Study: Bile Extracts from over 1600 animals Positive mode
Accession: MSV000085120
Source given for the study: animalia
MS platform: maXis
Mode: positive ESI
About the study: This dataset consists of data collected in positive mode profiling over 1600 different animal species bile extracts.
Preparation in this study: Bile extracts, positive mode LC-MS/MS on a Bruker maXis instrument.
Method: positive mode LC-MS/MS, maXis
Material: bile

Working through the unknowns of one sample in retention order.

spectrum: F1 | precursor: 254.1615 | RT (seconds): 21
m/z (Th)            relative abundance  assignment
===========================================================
98.0648             10
110.0724            9                   C5H8N3+
125.0722            8                   C6H9N2O+
126.0250            18
126.0646            6                   C5H8N3O+
137.0125            10
137.0441            25
139.1242            6                   C8H15N2+
152.0527            7
156.0798            6
158.0095            9
167.0755            11
167.1204            25
181.1001            9
190.0824            6
192.1165            7
194.1256            8
195.0754            11
195.1127            100                 C10H15N2O2+
196.1191            19                  C8H14N5O+
199.9893            6
254.1595            14                  C11H20N5O2+ precursor
Call: Ion C11H20N5O2+, likely [M+H]+ of C11H19N5O2; structure open. Class: Carboxylic acids and derivatives. A better scan would help confirm this.
Possible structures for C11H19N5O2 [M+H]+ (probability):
Verpacamide A, NC(N)=NCCCC1NC(=O)C2CCCN2C1=O, p=41%
other, p=59%

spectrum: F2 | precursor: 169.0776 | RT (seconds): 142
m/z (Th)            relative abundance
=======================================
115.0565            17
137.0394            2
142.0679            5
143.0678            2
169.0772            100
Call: Composition C11H9N2+; not identified further. A better scan would help confirm this.

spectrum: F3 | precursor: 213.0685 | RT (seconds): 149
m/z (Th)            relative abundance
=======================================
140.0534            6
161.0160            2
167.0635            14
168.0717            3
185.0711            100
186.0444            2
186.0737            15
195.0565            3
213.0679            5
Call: Neutral losses: CH2O2 to 167.0635. Candidate ion formulas, none certain: C11H14ClO2+ (score 0.28, explains 76%).

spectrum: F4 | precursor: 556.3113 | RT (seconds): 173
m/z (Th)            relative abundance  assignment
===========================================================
116.0717            3
120.0831            10
126.0554            6                   C6H8NO2+
195.1146            16                  C10H15N2O2+
197.1254            2
213.0720            6                   C17H9+
213.1246            100                 C10H17N2O3+
214.1212            9
217.1344            3
219.1492            20                  C13H19N2O+
220.1580            4
247.1058            3
247.1416            7                   C9H19N4O4+
248.1112            3
248.1495            3
285.0834            2
310.1090            3
310.1758            79
311.1764            10
328.1713            2
410.1015            2
497.1640            2
Call: Ion C29H42N5O6+, likely [M+H]+ of C29H41N5O6; structure open. A better scan would help confirm this.
Possible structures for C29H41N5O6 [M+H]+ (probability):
CC(C)C(NC(=O)C(N)Cc1ccccc1)C(=O)N1CCCC1C(=O)N1CCCC1C(=O)N1CCCC1C(=O)O (in silico), p=9%
CC(C)C(N)C(=O)NC(Cc1ccccc1)C(=O)N1CCCC1C(=O)N1CCCC1C(=O)N1CCCC1C(=O)O (in silico), p=4%
other, p=87%

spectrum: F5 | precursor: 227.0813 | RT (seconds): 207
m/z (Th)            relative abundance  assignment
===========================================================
107.0704            3
140.0517            19
141.0526            2
157.0664            2
158.0869            3
167.0619            100                 C11H7N2+ (*c1cc2c(cn1)[nH]c1ccccc12)
168.0657            9
181.0959            2
185.0305            2
185.0710            75                  C11H9N2O+
186.0695            10
188.9632            2
213.0755            7
227.0806            5                   C13H11N2O2+ precursor
Call: Likely methyl 9H-pyrido[3,4-b]indole-3-carboxylate, COC(=O)c1cc2c(cn1)[nH]c1ccccc12 (C13H10N2O2, [M+H]+).
Possible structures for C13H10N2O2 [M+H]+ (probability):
methyl 9H-pyrido[3,4-b]indole-3-carboxylate, COC(=O)c1cc2c(cn1)[nH]c1ccccc12, p=73%
COC(=O)c1nccc2c1[nH]c1ccccc12, p=8%
other, p=19%

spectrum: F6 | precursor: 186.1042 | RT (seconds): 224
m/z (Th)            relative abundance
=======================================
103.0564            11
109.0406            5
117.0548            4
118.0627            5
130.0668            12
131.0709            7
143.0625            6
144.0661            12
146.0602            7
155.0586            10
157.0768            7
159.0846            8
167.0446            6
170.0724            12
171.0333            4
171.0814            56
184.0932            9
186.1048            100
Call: Composition C11H12N3+; not identified further. A better scan would help confirm this.

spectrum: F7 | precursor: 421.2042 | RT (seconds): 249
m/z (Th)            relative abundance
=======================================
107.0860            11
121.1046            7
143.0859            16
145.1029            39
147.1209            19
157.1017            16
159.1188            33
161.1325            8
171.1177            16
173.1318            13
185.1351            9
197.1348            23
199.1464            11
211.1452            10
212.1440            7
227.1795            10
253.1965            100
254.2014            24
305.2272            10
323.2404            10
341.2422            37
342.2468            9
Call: Neutral losses: HPO3 to 341.2422. Low-mass fragments fit 157.1017 C12H13+, 107.0860 C8H11+.

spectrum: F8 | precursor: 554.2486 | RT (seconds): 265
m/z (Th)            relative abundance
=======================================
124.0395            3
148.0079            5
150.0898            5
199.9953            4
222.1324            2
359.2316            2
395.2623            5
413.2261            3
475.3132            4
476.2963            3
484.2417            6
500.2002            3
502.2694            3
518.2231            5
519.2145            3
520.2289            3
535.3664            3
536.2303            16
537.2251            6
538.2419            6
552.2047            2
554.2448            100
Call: Ion formula probably C29H36N3O8+. A better scan would help confirm this.

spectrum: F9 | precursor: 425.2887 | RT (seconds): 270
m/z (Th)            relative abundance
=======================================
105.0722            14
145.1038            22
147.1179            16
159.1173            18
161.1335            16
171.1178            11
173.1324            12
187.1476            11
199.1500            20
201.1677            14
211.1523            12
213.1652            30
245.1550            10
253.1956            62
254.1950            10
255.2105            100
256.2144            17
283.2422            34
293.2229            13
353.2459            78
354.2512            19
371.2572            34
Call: Ion C24H41O6+, likely [M+H]+ of C24H40O6; structure open.

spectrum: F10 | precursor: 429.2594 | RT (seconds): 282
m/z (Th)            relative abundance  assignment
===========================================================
107.0804            1
109.1024            2                   C8H13+
119.0819            2
159.1113            2
197.1512            2                   C10H22NaO2+
211.1485            2                   C16H19+
225.1511            2                   C13H21O3+
227.1404            2                   C14H20NaO+
282.2185            2
307.2315            2
315.2245            2
319.2345            2
324.1324            2
325.2473            2                   C21H34NaO+
335.2438            2
336.2426            2
353.2447            10
354.2468            4
371.2566            3
427.1997            2
427.2293            2
429.2587            100                 C24H38NaO5+ precursor
Call: Ion formula probably C24H38NaO5+.

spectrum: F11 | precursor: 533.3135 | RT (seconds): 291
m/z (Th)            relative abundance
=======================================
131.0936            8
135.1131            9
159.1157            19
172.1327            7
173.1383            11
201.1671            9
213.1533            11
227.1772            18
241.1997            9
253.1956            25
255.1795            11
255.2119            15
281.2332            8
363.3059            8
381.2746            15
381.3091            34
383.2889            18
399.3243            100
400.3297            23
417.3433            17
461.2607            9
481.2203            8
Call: Composition C27H49O8S+; not identified further. Much of the strong signal is not assigned to this ion.

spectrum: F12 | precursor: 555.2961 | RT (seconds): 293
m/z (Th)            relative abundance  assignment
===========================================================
126.0232            8
147.1158            7
201.1639            7                   C15H21+
213.1624            10
227.1508            7
248.1022            7
250.1095            8
253.2027            12
255.2106            7
271.2042            7
379.3108            10
439.3057            23
457.3310            90                  C27H46NaO4+
458.3307            31
459.3134            8
475.2225            9
475.3361            100                 C27H48NaO5+
476.3297            30
477.3472            14
502.3024            10
504.2666            6
504.3090            8
Call: Ion C27H48NaO8S+, likely [M+Na]+ of C27H48O8S; structure open. Class: Steroids and steroid derivatives.

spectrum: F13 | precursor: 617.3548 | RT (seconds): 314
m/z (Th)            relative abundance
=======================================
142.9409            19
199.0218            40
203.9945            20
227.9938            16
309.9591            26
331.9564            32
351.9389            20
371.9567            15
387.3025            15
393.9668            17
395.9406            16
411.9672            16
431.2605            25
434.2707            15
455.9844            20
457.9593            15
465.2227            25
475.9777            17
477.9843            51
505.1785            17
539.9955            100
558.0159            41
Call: Composition C35H50N2NaO6+; not identified further. Another ion of the same compound would help confirm this. Much of the strong signal is not assigned to this ion.

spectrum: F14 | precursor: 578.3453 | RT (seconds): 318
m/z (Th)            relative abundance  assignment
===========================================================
166.0855            2
185.1498            1
188.0712            8                   C11H10NO2+
189.0619            2
213.1625            2
320.2600            2                   C20H34NO2+
395.2554            2
396.2561            1                   C25H34NO3+
413.2668            20
414.2648            4
431.2130            1
431.2680            5
432.2687            2
443.2849            1
502.3227            1
503.3407            1                   C30H47O6+
560.2493            1
560.3340            9                   C33H47NNaO5+
561.2739            1
561.3392            5
562.3458            2
578.3436            100                 C33H49NNaO6+ precursor
Call: Tentatively Phe-CA, CC(CCC(=O)NC(Cc1ccccc1)C(=O)O)C1CCC2C3C(O)CC4CC(O)CCC4(C)C3CC(O)C12C or a related isomer (C33H49NO6, [M+Na]+).
Possible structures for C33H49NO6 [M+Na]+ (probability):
Phe-CA, CC(CCC(=O)NC(Cc1ccccc1)C(=O)O)C1CCC2C3C(O)CC4CC(O)CCC4(C)C3CC(O)C12C, p=37%
CCOC(=O)c1cccc(NC(=O)CCC(C)C2CCC3C4C(O)CC5CC(O)CCC5(C)C4CC(O)C23C)c1, p=4%
CCOC(=O)c1ccc(NC(=O)CCC(C)C2CCC3C4C(O)CC5CC(O)CCC5(C)C4CC(O)C23C)cc1, p=3%
other, p=56%

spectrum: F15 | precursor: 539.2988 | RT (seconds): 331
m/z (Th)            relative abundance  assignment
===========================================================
142.9225            3
184.0762            4
211.1556            4
302.1632            3
375.8166            3
384.3421            4
429.2011            4
431.2731            3
441.2200            4
441.3335            100                 C27H46NaO3+
442.2644            3
442.3372            20
443.3479            5                   C27H48NaO3+
445.2977            3
459.1021            3
459.2938            6                   C26H44NaO3S+
459.3391            16
460.3504            12
461.3592            4
463.2015            4
478.3650            3
489.3703            3
Call: Ion C27H48NaO7S+, likely [M+Na]+ of C27H48O7S; structure open. A better scan would help confirm this.

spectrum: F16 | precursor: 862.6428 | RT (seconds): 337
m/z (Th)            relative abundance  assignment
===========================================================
337.2523            6                   C24H33O+
369.2776            88                  C25H37O2+
370.2811            23
371.2832            3
387.2874            100                 C25H39O3+
388.2913            26
389.2944            4
405.2979            15                  C25H41O4+
406.3033            4
423.3073            4
440.3344            16
441.3399            5
442.2829            2
445.2910            40
Call: Ion formula probably C50H88NO10+. Another ion of the same compound would help confirm this.

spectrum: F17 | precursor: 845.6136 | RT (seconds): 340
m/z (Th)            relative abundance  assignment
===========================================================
131.0933            3
159.1240            3
184.0696            5
185.1326            3
209.1233            4
241.1927            6
255.2090            3
259.1707            4
319.2333            6
337.2538            16                  C24H33O+
369.1649            3
369.2748            100
370.2843            31
371.2811            3
387.2047            5                   C19H31O8+
387.2877            57                  C25H39O3+
388.2140            4
388.2960            22
389.2860            5
421.2320            7
427.2469            3
445.2878            3
Call: Composition C50H85O10+; not identified further.
Possible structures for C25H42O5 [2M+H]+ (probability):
Cholic Acid, Methyl Ester, COC(=O)CCC(C)C1CCC2C3C(O)CC4CC(O)CCC4(C)C3CC(O)C12C, p=30%
COC(=O)CCC(C)C1CC(O)C2C3C(O)CC4CC(O)CCC4(C)C3CCC12C, p=4%
COC(=O)CCC(C)C1CCC2C3CCC4(O)CC(O)CCC4(C)C3CC(O)C12C, p=3%
other, p=63%

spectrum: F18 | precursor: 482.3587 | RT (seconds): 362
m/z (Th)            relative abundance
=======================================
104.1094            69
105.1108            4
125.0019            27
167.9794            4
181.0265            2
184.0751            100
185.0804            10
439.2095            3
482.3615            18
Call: Likely the lipid LPC O-16:0 (C24H52NO6P, [M+H]+).

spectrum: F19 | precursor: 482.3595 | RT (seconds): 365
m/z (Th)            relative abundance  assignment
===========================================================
104.0681            5
104.1076            48                  C5H14NO+
105.1149            5
123.0469            4
125.0005            15                  C2H6O4P+
140.0539            5
142.9794            4
144.0815            4
146.9857            4                   C4H4O4P+
181.0323            16
182.0329            7
184.0255            5
184.0736            100                 C5H15NO4P+
185.0489            8
185.0802            9
227.1845            4
230.0307            4
240.0970            16
445.3073            4
465.3133            6
480.3498            10
Call: Likely the lipid LPC O-16:0 (C24H52NO6P, [M+H]+).

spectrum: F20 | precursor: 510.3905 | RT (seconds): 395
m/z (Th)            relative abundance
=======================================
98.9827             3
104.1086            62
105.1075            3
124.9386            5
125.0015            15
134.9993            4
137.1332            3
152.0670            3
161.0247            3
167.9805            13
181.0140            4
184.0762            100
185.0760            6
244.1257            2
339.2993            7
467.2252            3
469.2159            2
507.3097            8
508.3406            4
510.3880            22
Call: Composition C26H57NO6P+; not identified further.

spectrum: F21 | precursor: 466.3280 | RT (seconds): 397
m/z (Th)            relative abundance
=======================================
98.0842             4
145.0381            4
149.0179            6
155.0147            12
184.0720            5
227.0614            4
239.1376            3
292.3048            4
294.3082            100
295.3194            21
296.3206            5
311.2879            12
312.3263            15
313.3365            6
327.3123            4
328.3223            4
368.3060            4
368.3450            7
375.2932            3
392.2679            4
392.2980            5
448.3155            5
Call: Composition C23H49NO6P+; not identified further. A better scan would help confirm this.

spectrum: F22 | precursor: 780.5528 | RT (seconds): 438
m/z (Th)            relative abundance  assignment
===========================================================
97.0995             4
124.9792            3
146.9854            34                  C4H4O4P+
164.9958            4
184.0336            4
184.0747            100
186.0768            3
219.1266            3
355.2664            3
453.2100            3
575.4607            8
575.5066            9
577.5058            3
597.4836            21
598.4914            14
598.5642            5
599.4995            3
599.5571            3
721.4711            6                   C39H71NaO8P+
722.4690            11                  C38H70NNaO8P+
722.5272            6
780.5601            8                   C42H80NNaO8P+ precursor
Call: Ion formula probably C42H80NNaO8P+.
